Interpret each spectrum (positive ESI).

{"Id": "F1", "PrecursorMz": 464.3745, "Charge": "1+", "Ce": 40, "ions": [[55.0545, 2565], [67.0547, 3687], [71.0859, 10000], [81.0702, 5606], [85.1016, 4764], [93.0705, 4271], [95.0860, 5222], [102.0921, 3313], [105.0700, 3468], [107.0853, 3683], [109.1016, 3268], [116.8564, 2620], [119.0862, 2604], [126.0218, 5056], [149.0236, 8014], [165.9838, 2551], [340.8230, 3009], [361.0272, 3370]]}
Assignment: Tentative composition C28H50NO4+. Retention 1.2 min.
Annotated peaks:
55.0545: C4H7+
67.0547: C5H7+
71.0859: C5H11+
81.0702: C6H9+
85.1016: C6H13+
93.0705: C7H9+
95.0860: C7H11+
102.0921: C5H12NO+
105.0700: C8H9+
107.0853: C8H11+
109.1016: C8H13+
119.0862: C9H11+
149.0236: C8H5O3+
Possible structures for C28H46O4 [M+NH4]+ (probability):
CC(C)C(C)CCC(C)C1CCC2(O)C3=CC(=O)C4CC(O)C(O)CC4(C)C3CCC12C 0.11
Secasterone, CC(C)C(C)C(O)C(O)C(C)C1CCC2C3CC(=O)C4CC5OC5CC4(C)C3CCC12C 0.08
3-Dehydroteasterone, CC(C)C(C)C(O)C(O)C(C)C1CCC2C3CC(=O)C4CC(=O)CCC4(C)C3CCC12C 0.03
other 0.78

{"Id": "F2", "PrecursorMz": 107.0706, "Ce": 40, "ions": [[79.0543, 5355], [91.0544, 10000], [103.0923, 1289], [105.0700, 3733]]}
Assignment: Likely formula C4H10O3 ([M+H]+, ion C4H11O3+). Retention 1.2 min.

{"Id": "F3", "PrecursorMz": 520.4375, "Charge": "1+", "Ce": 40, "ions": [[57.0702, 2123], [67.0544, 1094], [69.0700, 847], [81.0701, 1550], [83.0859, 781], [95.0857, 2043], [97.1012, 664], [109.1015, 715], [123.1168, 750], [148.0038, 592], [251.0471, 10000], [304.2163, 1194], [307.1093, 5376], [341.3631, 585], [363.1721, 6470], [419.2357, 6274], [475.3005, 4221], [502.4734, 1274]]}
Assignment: Tentative composition C32H58NO4+. The call may need more than this one scan. Some main peaks are unassigned, so the spectrum may be mixed. The spectrum may be mixed. Retention 1.2 min.

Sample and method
MS platform: Thermo Q Exactive HF-X Orbitrap
Method: positive ion data-dependent MS/MS
Run type: pooled QC
This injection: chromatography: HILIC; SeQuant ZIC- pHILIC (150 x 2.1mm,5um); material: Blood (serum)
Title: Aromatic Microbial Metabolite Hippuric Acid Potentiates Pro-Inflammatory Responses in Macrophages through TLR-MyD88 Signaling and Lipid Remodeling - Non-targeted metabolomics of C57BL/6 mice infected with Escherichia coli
